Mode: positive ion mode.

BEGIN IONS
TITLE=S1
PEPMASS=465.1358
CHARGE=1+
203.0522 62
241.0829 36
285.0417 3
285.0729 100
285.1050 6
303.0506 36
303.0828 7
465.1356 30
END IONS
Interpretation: Ion formula probably C20H26NaO11+. A better scan would help confirm this. Observed at 4.0 min.

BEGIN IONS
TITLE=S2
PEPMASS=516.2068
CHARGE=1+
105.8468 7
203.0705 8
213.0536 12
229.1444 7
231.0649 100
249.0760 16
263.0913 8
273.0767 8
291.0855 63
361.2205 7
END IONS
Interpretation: Ion C23H34NO12+, likely [M+NH4]+ of C23H30O12; structure open. Observed at 4.1 min.
Chance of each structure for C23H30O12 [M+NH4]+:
- CCOC(=O)CCc1cc2c(CCOC(C)=O)coc2c(O)c1OC1OC(CO)C(O)C(O)C1O (in silico): 0.20
- not listed: 0.80

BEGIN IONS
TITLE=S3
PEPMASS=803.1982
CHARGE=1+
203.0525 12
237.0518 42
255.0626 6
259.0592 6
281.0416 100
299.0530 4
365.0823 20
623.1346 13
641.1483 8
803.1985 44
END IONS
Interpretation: Ion formula probably C37H39O20+. A better scan would help confirm this. Much of the strong signal is not assigned to this ion. Observed at 4.4 min.

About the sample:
Species: Asplenium musifolium
Mass spectrometer: Orbitrap Fusion
Sample metadata: setting: botanical garden, adult live plants; material: flower
Project: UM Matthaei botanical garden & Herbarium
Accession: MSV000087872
